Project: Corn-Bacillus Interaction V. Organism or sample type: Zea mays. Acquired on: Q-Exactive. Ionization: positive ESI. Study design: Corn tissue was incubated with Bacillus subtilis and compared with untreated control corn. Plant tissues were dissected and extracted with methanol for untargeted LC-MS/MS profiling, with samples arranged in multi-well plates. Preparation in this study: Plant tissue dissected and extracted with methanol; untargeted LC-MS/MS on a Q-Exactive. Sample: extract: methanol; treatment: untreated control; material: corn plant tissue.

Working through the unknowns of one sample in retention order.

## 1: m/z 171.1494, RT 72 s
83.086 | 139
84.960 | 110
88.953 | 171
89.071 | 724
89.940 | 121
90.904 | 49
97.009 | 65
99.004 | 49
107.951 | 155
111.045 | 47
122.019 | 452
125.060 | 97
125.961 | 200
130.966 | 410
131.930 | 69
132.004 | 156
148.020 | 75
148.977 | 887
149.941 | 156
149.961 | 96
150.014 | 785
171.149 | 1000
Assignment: Tentative composition C9H19N2O+. This scan alone may not settle the call. Some main peaks are unassigned, so the spectrum may be mixed.

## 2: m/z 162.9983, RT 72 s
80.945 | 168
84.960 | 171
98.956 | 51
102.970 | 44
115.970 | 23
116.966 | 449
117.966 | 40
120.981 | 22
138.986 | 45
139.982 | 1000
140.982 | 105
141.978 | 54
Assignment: Likely inorganic or metal-containing ion.

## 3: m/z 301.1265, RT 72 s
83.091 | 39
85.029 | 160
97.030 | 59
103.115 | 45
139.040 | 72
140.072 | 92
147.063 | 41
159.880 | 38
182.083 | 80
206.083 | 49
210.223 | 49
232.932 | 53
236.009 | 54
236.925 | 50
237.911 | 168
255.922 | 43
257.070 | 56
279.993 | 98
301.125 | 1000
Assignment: Tentative composition C12H22NaO7+. Another ion of the same compound would help confirm this.

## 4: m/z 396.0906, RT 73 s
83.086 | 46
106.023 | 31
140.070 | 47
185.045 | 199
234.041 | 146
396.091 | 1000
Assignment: Tentative composition C15H19NNaO10+. This scan alone may not settle the call.
Structure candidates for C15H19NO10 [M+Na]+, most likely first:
19% DIMBOA + O-Hex, COc1ccc2c(c1)OC(OC1OC(CO)C(O)C(O)C1O)C(=O)N2O
81% none of these
Annotated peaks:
396.091 = C15H19NNaO10+ precursor
185.045 = C8H9O5+
83.086 = C6H11+

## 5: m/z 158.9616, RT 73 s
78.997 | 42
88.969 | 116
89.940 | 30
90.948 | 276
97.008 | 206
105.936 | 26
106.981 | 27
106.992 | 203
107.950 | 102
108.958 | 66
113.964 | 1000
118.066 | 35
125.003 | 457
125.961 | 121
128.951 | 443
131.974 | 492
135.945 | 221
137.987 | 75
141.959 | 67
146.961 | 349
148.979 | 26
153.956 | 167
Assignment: Likely inorganic or metal-containing ion.

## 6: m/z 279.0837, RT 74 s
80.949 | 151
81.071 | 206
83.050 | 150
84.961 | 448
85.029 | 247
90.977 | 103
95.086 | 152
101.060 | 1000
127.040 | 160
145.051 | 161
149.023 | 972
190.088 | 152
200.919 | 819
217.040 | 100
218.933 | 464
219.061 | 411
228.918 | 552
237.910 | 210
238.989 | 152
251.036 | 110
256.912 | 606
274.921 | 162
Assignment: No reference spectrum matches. Formula: undetermined. Fragments with one fitting formula: 145.051 C7H5N4+, 101.060 C5H9O2+, 95.086 C7H11+, 85.029 C4H5O2+, 81.071 C6H9+.

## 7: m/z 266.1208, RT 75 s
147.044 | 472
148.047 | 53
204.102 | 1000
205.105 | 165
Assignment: Ion C14H20NO2S+, likely [M]+ of C14H20NO2S; structure open.
Structure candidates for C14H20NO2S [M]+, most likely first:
24% C[S+](C)CCCNC(=O)C=Cc1ccc(O)cc1 (in silico)
76% none of these
Annotated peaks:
204.102 = C12H14NO2+ (C2H6S lost)
147.044 = C9H7O2+

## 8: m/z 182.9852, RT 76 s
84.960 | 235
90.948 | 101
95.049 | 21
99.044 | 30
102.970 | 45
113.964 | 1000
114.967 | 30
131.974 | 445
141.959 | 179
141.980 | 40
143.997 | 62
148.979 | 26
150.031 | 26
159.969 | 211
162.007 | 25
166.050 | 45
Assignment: Likely inorganic or metal-containing ion.

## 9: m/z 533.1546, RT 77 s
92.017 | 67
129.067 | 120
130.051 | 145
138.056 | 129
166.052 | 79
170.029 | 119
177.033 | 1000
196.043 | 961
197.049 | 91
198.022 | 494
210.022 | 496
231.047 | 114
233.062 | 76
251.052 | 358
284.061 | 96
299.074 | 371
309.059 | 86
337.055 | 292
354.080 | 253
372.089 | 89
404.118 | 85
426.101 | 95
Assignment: Ion C20H29N4O11S+, likely [M+H]+ of C20H28N4O11S; structure open.
Annotated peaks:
372.089 = C19H18NO5S+
299.074 = C17H15O3S+
284.061 = C8H14NO10+
233.062 = C4H13N2O9+
210.022 = C9H8NO3S+
198.022 = C8H8NO3S+
196.043 = C9H10NO2S+
170.029 = C3H8NO7+
138.056 = C7H8NO2+
130.051 = C5H8NO3+
129.067 = C5H9N2O2+
92.017 = C2H6NOS+

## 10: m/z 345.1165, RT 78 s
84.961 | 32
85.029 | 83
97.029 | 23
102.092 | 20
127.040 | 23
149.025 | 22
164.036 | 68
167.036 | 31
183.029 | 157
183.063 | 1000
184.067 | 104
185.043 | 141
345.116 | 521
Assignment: Ion C13H22NaO9+, likely [M+Na]+ of C13H22O9; structure open.
Annotated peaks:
345.116 = C13H22NaO9+ precursor
185.043 = C6H10NaO5+
183.063 = C7H12NaO4+
183.029 = C8H7O5+
85.029 = C4H5O2+

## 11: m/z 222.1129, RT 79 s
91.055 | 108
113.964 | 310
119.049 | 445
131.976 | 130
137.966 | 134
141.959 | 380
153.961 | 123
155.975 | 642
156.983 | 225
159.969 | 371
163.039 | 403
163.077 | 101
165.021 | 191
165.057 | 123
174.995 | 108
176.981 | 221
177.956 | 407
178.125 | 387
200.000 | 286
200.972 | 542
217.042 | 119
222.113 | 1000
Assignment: Composition C12H16NO3+; not identified further. Some main peaks are unassigned, so the spectrum may be mixed.

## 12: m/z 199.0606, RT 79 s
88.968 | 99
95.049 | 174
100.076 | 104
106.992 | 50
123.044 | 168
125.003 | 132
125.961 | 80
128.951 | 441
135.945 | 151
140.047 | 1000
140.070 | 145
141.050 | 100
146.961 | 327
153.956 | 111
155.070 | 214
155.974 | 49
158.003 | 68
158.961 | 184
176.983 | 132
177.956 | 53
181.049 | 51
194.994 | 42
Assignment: [M+H]+ of C9H10O5; a weak lead is Syringic acid, COc1cc(C(=O)O)cc(OC)c1O or something close to it.

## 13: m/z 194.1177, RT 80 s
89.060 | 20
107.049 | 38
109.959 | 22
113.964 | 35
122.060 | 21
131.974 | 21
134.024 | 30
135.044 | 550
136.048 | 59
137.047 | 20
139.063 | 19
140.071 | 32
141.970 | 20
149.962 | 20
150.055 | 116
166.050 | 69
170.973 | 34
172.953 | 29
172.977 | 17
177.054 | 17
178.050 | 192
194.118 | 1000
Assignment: Ion C11H16NO2+, likely [M+H]+ of C11H15NO2; structure open.
Annotated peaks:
194.118 = C11H16NO2+ precursor
150.055 = C8H8NO2+ (C3H8 lost)
140.071 = C7H10NO2+ (C4H6 lost)
135.044 = C8H7O2+ (C3H9N lost)
107.049 = C7H7O+ (C4H9NO lost)

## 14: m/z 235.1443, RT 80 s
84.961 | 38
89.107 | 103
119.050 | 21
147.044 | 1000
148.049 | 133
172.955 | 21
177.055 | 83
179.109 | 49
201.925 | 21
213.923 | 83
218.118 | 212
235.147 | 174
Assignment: Likely Coumaroyl putrescin, NCCCCNC(=O)C=Cc1ccc(O)cc1 (C13H18N2O2, [M+H]+).
Structure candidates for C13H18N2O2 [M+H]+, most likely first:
76% Coumaroyl putrescin, NCCCCNC(=O)C=Cc1ccc(O)cc1
24% none of these
Annotated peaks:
218.118 = C13H16NO2+ (NH3 lost)
147.044 = C9H7O2+ coumaroyl acylium
89.107 = C4H13N2+ (piece *NCCCCN)

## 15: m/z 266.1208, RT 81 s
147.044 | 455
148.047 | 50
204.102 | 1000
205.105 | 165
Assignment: Ion C14H20NO2S+, likely [M]+ of C14H20NO2S; structure open.
Structure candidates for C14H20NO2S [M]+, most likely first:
24% C[S+](C)CCCNC(=O)C=Cc1ccc(O)cc1 (in silico)
76% none of these
Annotated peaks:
204.102 = C12H14NO2+ (C2H6S lost)
147.044 = C9H7O2+

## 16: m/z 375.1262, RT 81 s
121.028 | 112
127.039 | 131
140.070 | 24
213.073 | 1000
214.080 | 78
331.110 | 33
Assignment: Tentative composition C14H24NaO10+.
Annotated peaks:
213.073 = C8H14NaO5+
127.039 = C6H7O3+
121.028 = C7H5O2+

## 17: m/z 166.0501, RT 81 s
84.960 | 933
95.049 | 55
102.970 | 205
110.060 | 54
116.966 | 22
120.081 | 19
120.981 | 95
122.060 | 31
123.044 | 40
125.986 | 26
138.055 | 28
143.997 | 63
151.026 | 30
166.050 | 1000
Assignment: Reads as calcium adduct ion (CaC2H12N3O3+).

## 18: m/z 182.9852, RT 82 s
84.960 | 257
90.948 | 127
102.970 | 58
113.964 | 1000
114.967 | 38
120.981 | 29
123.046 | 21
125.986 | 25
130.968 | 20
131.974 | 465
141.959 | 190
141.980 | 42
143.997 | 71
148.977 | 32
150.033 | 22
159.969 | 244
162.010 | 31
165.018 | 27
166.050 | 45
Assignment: Likely inorganic or metal-containing ion.

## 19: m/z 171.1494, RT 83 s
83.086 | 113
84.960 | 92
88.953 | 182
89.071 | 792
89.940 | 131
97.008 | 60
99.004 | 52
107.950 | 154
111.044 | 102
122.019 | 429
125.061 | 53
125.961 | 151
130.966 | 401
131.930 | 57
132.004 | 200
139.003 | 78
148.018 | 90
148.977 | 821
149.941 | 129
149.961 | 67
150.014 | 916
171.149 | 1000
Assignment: Tentative composition C9H19N2O+. This scan alone may not settle the call. Some main peaks are unassigned, so the spectrum may be mixed.

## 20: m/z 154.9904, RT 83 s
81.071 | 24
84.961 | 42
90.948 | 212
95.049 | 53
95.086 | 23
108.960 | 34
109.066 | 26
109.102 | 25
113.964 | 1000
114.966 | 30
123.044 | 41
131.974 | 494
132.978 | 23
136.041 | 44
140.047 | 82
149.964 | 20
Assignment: Likely inorganic or metal-containing ion.

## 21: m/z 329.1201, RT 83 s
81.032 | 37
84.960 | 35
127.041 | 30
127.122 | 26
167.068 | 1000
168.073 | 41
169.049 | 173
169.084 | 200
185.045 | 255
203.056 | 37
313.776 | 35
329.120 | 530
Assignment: Ion C13H22NaO8+, likely [M+Na]+ of C13H22O8; structure open.
Annotated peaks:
329.120 = C13H22NaO8+ precursor
185.045 = C8H9O5+
169.084 = C7H14NaO3+
169.049 = C8H9O4+
167.068 = C7H12NaO3+

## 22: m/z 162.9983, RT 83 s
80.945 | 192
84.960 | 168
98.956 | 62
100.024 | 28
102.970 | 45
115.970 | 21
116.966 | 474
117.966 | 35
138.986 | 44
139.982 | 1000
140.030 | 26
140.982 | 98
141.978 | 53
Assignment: Likely inorganic or metal-containing ion.
